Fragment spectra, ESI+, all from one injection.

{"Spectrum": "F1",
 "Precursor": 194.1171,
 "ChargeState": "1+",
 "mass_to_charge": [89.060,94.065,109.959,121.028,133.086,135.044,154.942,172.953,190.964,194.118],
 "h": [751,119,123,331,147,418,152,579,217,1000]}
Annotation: C11H16NO2+; most likely C11H15NO2 as [M+H]+. No structure assigned. Estimated probability 0.82. tR 0.5 min.
Structure candidates for C11H15NO2 [M+H]+, most likely first: 1,3-Benzodioxolylbutanamine, CCC(N)Cc1ccc2c(c1)OCO2 0.06; CNC(C)Cc1cccc(C(=O)O)c1 (in silico) 0.04; something else 0.90
Annotated peaks: 94.065 C6H8N+; 121.028 C7H5O2+ (C4H11N lost); 135.044 C8H7O2+ (C3H9N lost); 194.118 precursor

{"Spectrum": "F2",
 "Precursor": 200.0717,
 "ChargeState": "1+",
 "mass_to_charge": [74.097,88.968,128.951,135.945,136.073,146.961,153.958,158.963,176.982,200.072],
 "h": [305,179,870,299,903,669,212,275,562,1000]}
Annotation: Reads as iron adduct ion (FeC6H16N4+). Estimated probability 0.95. tR 0.5 min.

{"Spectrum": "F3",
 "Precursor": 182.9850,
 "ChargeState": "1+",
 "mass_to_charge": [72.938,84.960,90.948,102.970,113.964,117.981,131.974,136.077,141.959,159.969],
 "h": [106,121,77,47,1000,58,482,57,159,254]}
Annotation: Reads as inorganic or metal-containing ion. Estimated probability 0.80. tR 0.8 min.

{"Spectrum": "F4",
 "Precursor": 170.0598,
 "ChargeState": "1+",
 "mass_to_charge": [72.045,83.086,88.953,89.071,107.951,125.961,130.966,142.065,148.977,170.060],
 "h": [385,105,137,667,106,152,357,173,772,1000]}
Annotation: Best ion formula, uncertain: C11H8NO+. Some main peaks are unassigned, so the spectrum may be mixed. tR 0.7 min.

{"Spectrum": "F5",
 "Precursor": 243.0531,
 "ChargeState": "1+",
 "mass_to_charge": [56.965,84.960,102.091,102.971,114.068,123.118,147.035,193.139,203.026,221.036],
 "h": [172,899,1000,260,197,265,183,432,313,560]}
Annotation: No confident match or formula. tR 0.7 min.

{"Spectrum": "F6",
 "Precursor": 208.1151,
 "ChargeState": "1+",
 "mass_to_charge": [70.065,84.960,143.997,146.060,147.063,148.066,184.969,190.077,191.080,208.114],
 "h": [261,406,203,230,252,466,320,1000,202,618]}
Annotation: Low-mass fragments fit 70.065 C4H8N+. tR 0.7 min.

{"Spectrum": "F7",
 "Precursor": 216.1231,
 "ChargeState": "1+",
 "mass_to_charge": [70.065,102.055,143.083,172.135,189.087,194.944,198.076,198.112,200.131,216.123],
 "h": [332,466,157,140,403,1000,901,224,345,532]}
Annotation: Best ion formula, uncertain: C10H18NO4+. Another ion of the same compound would help confirm this. Some main peaks are unassigned, so the spectrum may be mixed. tR 0.6 min.

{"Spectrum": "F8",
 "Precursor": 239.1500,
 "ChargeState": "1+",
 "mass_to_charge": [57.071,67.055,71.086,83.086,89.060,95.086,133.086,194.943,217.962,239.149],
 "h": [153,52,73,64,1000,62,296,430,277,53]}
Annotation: [M+H]+ of C10H22O6, probably pentaethylene glycol, OCCOCCOCCOCCOCCO. Class: Organooxygen compounds. Estimated probability 0.75. tR 0.8 min.
Structure candidates for C10H22O6 [M+H]+, most likely first: pentaethylene glycol, OCCOCCOCCOCCOCCO 0.75; something else 0.25
Annotated peaks: 57.071 C4H9+; 67.055 C5H7+; 71.086 C5H11+; 83.086 C6H11+; 89.060 C4H9O2+; 95.086 C7H11+; 133.086 C6H13O3+; 239.149 precursor

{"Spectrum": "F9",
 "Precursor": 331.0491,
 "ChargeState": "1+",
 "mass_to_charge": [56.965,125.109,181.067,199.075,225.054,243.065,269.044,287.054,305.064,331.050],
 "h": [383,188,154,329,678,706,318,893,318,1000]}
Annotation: Reads as calcium adduct ion (CaC15H15O6+). Estimated probability 0.77. tR 0.5 min.

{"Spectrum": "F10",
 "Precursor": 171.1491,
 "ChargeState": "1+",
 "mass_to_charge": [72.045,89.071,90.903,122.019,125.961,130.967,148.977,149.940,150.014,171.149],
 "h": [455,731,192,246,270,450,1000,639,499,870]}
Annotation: The ion is C9H19N2O+. This scan alone may not settle the call. Some main peaks are unassigned, so the spectrum may be mixed. tR 0.5 min.

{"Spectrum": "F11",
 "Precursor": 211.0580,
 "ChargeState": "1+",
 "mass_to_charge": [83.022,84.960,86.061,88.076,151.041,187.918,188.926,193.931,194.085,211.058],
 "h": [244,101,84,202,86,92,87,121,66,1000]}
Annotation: No confident match or formula. tR 0.8 min.

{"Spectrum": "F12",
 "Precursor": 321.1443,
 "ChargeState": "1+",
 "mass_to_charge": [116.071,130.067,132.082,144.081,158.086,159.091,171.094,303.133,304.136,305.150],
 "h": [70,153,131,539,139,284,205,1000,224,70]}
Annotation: Precursor loses H2O to 303.133, C6H10O5 to 159.091. Low-mass fragments fit 159.091 C10H11N2+, 144.081 C10H10N+, 132.082 C9H10N+, 116.071 C5H10NO2+. tR 0.7 min.

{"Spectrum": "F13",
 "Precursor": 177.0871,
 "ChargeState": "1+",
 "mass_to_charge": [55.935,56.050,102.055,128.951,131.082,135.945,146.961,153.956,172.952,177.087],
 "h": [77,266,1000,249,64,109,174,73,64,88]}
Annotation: Tentatively Ethylenediaminediacetic acid, O=C(O)CNCCNCC(=O)O (C6H12N2O4, [M+H]+). Class: Carboxylic acids and derivatives. Estimated probability 0.69. tR 0.6 min.
Structure candidates for C6H12N2O4 [M+H]+, most likely first: Ethylenediaminediacetic acid, O=C(O)CNCCNCC(=O)O 0.69; 2-amino-4-(2-aminoacetyl)oxybutanoic acid, NCC(=O)OCCC(N)C(=O)O 0.05; something else 0.26
Annotated peaks: 56.050 C3H6N+; 102.055 C4H8NO2+ (C2H5NO2 lost); 131.082 C5H11N2O2+ (CH2O2 lost); 177.087 precursor

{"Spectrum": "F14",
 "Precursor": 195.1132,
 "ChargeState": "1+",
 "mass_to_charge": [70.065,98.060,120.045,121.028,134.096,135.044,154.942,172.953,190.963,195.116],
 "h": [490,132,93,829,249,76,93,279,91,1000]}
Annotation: Low-mass fragments fit 134.096 C9H12N+, 70.065 C4H8N+. tR 0.7 min.

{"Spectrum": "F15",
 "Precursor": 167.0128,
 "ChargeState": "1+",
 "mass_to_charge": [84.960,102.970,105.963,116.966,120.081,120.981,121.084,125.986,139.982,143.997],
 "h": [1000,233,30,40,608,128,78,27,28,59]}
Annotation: Reads as calcium adduct ion (CaC5H7N2O2+). Estimated probability 0.86. tR 0.8 min.

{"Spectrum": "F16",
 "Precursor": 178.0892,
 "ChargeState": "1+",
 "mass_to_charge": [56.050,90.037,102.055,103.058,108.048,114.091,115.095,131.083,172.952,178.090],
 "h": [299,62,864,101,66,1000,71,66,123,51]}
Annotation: Best ion formula, uncertain: C7H16NO2S+. Estimated probability 0.69. tR 0.5 min.
Structure candidates, most likely first: Methionine ethyl ester, CCOC(=O)C(N)CCSC as [M+H]+ 0.15; [(3S)-3-amino-3-carboxypropyl]-ethyl-methylsulfanium, CC[S+](C)CCC(N)C(=O)O as [M+H]+ 0.06; something else 0.79
Annotated peaks: 56.050 C3H6N+; 90.037 C3H8NS+ (C4H8O2 lost); 102.055 C4H8NO2+ (C3H8S lost); 108.048 C3H10NOS+ (C4H6O lost); 114.091 C6H12NO+ (CH4OS lost); 178.090 precursor

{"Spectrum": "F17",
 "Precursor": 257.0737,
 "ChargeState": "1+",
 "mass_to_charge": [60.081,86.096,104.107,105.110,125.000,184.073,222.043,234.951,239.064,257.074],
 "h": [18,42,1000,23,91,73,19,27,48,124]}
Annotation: Tentatively Ethylenediaminetriacetic acid, O=C(O)CNCCN(CC(=O)O)CC(=O)O (C8H14N2O6, [M+Na]+). Class: Carboxylic acids and derivatives. Another ion of the same compound would help confirm this. Estimated probability 0.63. tR 0.5 min.
Annotated peaks: 86.096 C5H12N+; 104.107 C5H14NO+; 239.064 C8H12N2NaO5+ (H2O lost); 257.074 precursor

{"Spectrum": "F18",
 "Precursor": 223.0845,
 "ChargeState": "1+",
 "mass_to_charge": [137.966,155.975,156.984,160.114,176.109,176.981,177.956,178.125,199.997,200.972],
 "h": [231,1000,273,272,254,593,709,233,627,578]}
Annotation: Unknown. tR 0.6 min.

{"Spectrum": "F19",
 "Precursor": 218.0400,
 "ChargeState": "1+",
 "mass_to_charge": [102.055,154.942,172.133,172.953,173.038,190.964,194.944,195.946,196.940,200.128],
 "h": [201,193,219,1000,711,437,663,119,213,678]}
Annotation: No annotation. tR 0.6 min.

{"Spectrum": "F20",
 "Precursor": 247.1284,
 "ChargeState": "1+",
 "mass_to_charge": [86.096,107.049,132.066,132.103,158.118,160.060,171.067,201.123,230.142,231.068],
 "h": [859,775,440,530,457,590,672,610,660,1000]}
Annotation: C10H19N2O5+; most likely C10H18N2O5 as [M+H]+. No structure assigned. Estimated probability 0.96. tR 0.6 min.
Annotated peaks: 86.096 C5H12N+; 107.049 C7H7O+; 132.066 C5H10NO3+; 158.118 C8H16NO2+ (C2H3NO3 lost); 160.060 C6H10NO4+ (C4H9NO lost); 201.123 C9H17N2O3+ (CH2O2 lost)

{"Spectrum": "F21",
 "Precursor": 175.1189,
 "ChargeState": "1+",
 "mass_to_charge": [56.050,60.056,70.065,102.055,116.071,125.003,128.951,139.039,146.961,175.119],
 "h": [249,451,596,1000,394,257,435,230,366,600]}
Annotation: Tentatively Arginine, NC(N)=NCCCC(N)C(=O)O or a related isomer (C6H14N4O2, [M+H]+). Estimated probability 0.51. tR 0.7 min.
Structure candidates for C6H14N4O2 [M+H]+, most likely first: Arginine, NC(N)=NCCCC(N)C(=O)O 0.33; something else 0.67
Annotated peaks: 56.050 C3H6N+; 70.065 C4H8N+; 102.055 C4H8NO2+ (C2H7N3 lost); 116.071 C5H10NO2+ (CH5N3 lost); 175.119 precursor

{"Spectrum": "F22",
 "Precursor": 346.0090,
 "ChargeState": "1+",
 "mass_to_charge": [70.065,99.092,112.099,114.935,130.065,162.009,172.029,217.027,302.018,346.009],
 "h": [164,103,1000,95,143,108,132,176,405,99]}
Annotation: Precursor loses CO2 to 302.018. Low-mass fragments fit 130.065 C9H8N+, 99.092 C5H11N2+, 70.065 C4H8N+. tR 0.7 min.

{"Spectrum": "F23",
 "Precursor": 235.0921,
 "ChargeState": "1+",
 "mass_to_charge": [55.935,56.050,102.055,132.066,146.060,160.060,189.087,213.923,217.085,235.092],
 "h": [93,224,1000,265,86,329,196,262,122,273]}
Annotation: [M+H]+ of C8H14N2O6, probably Ethylenediaminetriacetic acid, O=C(O)CNCCN(CC(=O)O)CC(=O)O. Class: Carboxylic acids and derivatives. Estimated probability 0.71. tR 0.7 min.
Structure candidates for C8H14N2O6 [M+H]+, most likely first: Ethylenediaminetriacetic acid, O=C(O)CNCCN(CC(=O)O)CC(=O)O 0.71; something else 0.29
Annotated peaks: 56.050 C3H6N+; 102.055 C4H8NO2+; 132.066 C5H10NO3+; 160.060 C6H10NO4+ (C2H5NO2 lost); 189.087 C7H13N2O4+ (CH2O2 lost); 235.092 precursor

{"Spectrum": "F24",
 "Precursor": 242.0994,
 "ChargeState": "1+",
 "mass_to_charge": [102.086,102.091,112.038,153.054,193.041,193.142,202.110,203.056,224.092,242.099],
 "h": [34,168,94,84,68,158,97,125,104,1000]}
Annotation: The ion is C9H17NNaO5+. Another ion of the same compound would help confirm this. tR 0.5 min.

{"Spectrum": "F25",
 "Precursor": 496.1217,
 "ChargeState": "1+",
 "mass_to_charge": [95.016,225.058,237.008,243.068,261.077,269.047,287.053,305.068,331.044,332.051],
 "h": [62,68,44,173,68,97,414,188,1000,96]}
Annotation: Reads as metal adduct ion. Estimated probability 0.54. tR 0.5 min.

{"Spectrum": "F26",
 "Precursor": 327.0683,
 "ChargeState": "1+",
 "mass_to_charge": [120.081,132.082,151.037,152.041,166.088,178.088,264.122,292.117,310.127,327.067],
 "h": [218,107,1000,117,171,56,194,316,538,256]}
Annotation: Precursor loses C6H8O6 to 151.037. Low-mass fragments fit 120.081 C8H10N+. tR 0.6 min.

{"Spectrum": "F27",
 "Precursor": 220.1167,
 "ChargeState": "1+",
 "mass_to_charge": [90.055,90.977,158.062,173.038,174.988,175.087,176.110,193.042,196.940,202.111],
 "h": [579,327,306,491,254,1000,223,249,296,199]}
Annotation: The ion is C9H18NO5+. Some main peaks are unassigned, so the spectrum may be mixed. tR 0.6 min.

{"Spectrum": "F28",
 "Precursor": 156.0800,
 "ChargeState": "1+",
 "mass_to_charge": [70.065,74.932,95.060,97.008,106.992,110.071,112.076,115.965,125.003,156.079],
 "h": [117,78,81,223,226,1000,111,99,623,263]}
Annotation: Best ion formula, uncertain: C11H10N+. May be an in-source fragment. tR 0.5 min.

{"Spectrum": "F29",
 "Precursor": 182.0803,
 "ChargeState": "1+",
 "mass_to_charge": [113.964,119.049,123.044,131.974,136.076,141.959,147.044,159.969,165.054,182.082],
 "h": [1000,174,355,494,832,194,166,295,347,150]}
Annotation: The ion is C9H12NO3+. tR 0.5 min.

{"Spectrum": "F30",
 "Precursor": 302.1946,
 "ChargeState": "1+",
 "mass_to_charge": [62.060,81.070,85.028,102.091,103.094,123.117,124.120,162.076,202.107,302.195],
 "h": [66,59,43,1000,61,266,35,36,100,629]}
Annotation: Tentatively CC1(C)CC(OC(=O)CCC(=O)O)CC(C)(C)N1CCO or a related isomer (C15H27NO5, [M+H]+). Estimated probability 0.51. tR 0.5 min.
Structure candidates for C15H27NO5 [M+H]+, most likely first: CC1(C)CC(O)CC(C)(C)N1CCOC(=O)CCC(=O)O 0.30; CC1(C)CC(OC(=O)CCC(=O)O)CC(C)(C)N1CCO 0.30; something else 0.40
Annotated peaks: 62.060 C2H8NO+; 81.070 C6H9+; 85.028 C4H5O2+; 102.091 C5H12NO+; 123.117 C9H15+; 202.107 C9H16NO4+; 302.195 precursor

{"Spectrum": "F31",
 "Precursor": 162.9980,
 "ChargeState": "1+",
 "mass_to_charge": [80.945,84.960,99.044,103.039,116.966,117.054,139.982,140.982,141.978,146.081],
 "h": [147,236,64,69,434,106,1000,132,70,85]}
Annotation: Reads as inorganic or metal-containing ion. This scan alone may not settle the call. Estimated probability 0.78. tR 0.8 min.

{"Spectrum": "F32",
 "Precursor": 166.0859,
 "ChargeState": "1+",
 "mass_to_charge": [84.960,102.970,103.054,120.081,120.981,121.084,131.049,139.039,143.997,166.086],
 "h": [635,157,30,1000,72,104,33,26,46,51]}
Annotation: [M+H]+ of C9H11NO2, probably Phenylalanine, NC(Cc1ccccc1)C(=O)O. This scan alone may not settle the call. Estimated probability 0.80. tR 0.8 min.
Structure candidates for C9H11NO2 [M+H]+, most likely first: Phenylalanine, NC(Cc1ccccc1)C(=O)O 0.80; something else 0.20
Annotated peaks: 120.081 C8H10N+ phenylalanine immonium; 166.086 precursor

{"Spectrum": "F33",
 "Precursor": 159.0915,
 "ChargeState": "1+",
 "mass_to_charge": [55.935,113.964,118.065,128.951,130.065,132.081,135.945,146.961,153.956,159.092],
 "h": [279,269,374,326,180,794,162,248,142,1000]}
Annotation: The ion is C10H11N2+. tR 0.7 min.

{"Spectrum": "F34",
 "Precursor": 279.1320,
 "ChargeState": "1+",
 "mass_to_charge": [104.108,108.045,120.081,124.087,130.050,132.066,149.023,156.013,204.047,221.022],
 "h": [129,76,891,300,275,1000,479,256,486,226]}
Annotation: Tentatively tyrosyl-proline, NC(Cc1ccc(O)cc1)C(=O)N1CCCC1C(=O)O or a related isomer (C14H18N2O4, [M+H]+). This scan alone may not settle the call. Estimated probability 0.63. tR 0.6 min.
Structure candidates for C14H18N2O4 [M+H]+, most likely first: tyrosyl-proline, NC(Cc1ccc(O)cc1)C(=O)N1CCCC1C(=O)O 0.30; something else 0.70
Annotated peaks: 104.108 C5H14NO+; 108.045 C6H6NO+; 120.081 C8H10N+; 130.050 C5H8NO3+; 132.066 C5H10NO3+; 149.023 C8H5O3+

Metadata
Species: Homo sapiens
Mass spectrometer: Q Exactive
Preparation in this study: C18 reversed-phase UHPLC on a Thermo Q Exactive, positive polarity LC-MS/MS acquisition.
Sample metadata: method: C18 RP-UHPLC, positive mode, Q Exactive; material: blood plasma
Dataset: ONR HumanStudy
Repository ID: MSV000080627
